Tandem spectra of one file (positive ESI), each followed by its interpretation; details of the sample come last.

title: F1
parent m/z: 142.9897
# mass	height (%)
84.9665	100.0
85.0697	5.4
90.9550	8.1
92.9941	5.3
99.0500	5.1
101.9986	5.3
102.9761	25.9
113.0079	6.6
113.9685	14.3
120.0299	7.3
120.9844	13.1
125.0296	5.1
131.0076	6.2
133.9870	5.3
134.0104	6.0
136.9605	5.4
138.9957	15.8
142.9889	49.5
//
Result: Reads as inorganic or metal-containing ion. This scan alone may not settle the call. (p = 0.78). RT = 1.3 min

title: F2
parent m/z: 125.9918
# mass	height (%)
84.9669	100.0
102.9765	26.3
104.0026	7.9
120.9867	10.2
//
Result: Reads as inorganic or metal-containing ion. (p = 0.80). RT = 1.2 min

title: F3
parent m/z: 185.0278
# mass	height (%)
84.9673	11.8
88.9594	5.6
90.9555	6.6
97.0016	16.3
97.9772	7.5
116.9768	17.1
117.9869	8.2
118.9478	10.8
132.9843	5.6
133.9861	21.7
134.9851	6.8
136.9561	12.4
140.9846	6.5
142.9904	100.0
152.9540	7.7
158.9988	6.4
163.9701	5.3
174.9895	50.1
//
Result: Reads as inorganic or metal-containing ion. (p = 0.80). RT = 1.1 min

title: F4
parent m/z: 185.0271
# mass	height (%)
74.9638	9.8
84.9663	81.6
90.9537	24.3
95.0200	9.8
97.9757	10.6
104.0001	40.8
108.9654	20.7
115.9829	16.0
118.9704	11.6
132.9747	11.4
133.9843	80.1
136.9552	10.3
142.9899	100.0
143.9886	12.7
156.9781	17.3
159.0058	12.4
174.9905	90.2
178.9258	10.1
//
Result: Reads as inorganic or metal-containing ion. This scan alone may not settle the call. (p = 0.78). RT = 1.3 min

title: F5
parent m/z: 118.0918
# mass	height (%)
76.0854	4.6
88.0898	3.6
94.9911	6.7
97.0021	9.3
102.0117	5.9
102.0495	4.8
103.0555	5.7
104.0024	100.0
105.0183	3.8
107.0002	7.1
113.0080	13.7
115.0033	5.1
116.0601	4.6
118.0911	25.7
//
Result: Not annotated. RT = 1.3 min

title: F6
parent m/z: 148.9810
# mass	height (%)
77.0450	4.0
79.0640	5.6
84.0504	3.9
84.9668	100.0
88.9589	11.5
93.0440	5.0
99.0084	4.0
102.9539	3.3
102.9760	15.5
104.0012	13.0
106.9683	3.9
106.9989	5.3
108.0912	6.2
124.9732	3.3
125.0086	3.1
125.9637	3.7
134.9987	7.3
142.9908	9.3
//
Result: Reads as inorganic or metal-containing ion. This scan alone may not settle the call. (p = 0.78). RT = 1.3 min

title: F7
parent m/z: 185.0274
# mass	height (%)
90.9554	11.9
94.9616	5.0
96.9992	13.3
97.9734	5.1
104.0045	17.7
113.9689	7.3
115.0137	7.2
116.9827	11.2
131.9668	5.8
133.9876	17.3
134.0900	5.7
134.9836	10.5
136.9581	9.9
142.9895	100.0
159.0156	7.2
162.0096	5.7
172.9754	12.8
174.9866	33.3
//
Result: Reads as inorganic or metal-containing ion. This scan alone may not settle the call. (p = 0.78). RT = 1.3 min

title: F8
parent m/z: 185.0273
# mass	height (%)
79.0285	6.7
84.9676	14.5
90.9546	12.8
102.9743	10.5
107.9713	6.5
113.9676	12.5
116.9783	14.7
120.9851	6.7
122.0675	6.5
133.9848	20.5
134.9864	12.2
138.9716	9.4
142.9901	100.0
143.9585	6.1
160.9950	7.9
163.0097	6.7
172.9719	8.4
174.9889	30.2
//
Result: Reads as inorganic or metal-containing ion. This scan alone may not settle the call. (p = 0.78). RT = 1.2 min

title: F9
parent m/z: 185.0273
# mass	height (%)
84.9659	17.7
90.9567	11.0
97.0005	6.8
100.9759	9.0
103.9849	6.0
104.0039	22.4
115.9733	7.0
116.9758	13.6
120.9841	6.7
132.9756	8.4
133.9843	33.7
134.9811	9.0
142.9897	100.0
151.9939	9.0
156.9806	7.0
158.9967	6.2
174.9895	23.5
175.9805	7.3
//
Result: Reads as inorganic or metal-containing ion. This scan alone may not settle the call. (p = 0.78). RT = 1.2 min

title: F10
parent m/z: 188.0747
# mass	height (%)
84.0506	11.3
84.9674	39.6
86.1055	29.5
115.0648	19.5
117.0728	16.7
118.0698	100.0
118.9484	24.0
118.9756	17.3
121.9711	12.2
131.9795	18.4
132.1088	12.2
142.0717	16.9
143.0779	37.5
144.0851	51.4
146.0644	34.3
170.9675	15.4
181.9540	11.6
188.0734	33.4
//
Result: Mass differences fit C2H2O to 146.0644, CO2 to 144.0851. RT = 1.2 min

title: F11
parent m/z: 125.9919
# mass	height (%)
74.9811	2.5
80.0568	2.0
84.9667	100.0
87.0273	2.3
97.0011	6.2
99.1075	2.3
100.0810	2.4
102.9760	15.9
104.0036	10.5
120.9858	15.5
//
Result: Reads as inorganic or metal-containing ion. (p = 0.80). RT = 1.3 min

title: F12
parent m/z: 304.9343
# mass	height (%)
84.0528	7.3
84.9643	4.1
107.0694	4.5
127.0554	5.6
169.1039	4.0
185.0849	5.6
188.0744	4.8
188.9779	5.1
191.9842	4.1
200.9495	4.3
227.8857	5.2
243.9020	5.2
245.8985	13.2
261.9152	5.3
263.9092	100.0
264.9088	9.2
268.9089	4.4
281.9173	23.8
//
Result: Reads as inorganic or metal-containing ion. This scan alone may not settle the call. (p = 0.78). RT = 1.1 min

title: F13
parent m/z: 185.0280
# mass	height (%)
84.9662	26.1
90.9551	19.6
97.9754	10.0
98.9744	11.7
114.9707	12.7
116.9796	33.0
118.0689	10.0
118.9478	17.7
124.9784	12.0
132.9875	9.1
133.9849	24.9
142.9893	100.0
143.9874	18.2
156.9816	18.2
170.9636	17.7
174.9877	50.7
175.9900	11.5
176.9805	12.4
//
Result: Reads as inorganic or metal-containing ion. This scan alone may not settle the call. (p = 0.78). RT = 1.3 min

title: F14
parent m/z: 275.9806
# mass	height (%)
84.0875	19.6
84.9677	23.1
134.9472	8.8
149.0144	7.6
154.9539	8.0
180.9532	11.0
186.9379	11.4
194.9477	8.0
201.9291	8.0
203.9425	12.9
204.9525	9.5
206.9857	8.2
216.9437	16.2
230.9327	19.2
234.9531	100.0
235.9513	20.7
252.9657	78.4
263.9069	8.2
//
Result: Reads as inorganic or metal-containing ion. This scan alone may not settle the call. (p = 0.72). RT = 1.3 min

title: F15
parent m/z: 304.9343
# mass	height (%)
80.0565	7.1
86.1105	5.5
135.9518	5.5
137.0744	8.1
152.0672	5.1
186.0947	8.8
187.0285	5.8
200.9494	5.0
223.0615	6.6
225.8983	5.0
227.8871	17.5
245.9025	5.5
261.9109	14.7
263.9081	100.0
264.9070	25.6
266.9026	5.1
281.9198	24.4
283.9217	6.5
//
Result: Reads as inorganic or metal-containing ion. This scan alone may not settle the call. (p = 0.78). RT = 1.1 min

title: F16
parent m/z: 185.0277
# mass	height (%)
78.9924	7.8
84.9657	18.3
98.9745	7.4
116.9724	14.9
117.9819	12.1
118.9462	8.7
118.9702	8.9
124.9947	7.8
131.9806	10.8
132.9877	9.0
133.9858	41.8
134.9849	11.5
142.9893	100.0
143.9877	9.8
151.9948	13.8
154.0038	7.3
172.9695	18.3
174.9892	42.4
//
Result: Reads as inorganic or metal-containing ion. This scan alone may not settle the call. (p = 0.78). RT = 1.3 min

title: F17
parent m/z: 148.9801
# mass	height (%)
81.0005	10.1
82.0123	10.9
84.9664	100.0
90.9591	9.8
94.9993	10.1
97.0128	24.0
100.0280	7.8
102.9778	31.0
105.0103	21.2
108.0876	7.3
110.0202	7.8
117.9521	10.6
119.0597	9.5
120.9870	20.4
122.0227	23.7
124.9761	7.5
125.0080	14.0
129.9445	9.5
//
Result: Reads as inorganic or metal-containing ion. This scan alone may not settle the call. (p = 0.75). RT = 1.2 min

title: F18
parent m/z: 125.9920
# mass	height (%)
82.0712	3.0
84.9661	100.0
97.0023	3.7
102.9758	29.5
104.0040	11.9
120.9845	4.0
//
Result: Reads as inorganic or metal-containing ion. (p = 0.80). RT = 1.2 min

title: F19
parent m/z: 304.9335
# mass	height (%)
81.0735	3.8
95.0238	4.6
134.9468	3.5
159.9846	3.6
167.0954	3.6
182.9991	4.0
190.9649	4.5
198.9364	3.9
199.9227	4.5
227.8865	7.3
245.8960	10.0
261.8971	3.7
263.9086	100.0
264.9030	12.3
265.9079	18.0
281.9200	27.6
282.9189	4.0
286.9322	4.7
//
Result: Reads as inorganic or metal-containing ion. (p = 0.80). RT = 1.1 min

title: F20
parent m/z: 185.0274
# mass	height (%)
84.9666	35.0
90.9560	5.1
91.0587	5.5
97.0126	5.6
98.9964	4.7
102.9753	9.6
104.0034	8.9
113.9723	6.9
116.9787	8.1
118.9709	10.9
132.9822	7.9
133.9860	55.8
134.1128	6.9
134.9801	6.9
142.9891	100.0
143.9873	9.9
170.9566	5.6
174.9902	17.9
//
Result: Reads as inorganic or metal-containing ion. (p = 0.80). RT = 1.2 min

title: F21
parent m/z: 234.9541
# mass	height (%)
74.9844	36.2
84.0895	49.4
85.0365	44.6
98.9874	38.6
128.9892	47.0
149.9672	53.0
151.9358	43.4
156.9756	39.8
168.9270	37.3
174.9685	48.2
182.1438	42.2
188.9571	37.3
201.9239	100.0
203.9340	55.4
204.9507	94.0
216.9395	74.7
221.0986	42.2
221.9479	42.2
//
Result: No confident match or formula. RT = 1.3 min

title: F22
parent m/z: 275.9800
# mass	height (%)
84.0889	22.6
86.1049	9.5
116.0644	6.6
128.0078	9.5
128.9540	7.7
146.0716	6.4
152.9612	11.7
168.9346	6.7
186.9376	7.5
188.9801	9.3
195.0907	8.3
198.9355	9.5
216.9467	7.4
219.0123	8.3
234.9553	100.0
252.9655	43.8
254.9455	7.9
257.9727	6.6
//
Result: Reads as inorganic or metal-containing ion. This scan alone may not settle the call. (p = 0.55). RT = 1.3 min

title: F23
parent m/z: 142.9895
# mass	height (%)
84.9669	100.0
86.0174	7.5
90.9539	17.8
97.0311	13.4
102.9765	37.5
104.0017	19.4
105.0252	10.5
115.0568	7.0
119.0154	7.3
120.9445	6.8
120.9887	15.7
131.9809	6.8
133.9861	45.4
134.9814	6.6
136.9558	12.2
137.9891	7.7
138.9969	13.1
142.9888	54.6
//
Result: Reads as inorganic or metal-containing ion. (p = 0.80). RT = 1.3 min

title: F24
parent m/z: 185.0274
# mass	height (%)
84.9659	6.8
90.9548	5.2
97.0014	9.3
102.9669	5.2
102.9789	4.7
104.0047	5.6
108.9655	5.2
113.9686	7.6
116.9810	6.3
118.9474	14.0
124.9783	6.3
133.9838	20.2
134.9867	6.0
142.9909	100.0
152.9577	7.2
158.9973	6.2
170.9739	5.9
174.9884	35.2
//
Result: Reads as inorganic or metal-containing ion. (p = 0.80). RT = 1.3 min

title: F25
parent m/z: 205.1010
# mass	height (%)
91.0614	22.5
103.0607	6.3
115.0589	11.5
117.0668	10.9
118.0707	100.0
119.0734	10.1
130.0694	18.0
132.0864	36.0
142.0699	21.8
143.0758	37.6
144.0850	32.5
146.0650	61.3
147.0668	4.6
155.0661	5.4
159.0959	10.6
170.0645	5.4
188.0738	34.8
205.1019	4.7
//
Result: Mass differences fit CH2O2 to 159.0959, C2H5NO2 to 130.0694. RT = 1.2 min

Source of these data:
Instrument: impact
Preparation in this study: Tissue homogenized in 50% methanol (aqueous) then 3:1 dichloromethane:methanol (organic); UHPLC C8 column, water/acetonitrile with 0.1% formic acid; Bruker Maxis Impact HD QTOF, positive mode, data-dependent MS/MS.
Run type: pooled QC
Method: aqueous extract, LC-MS positive
Study: Leishmania major ear infection Apr 2017
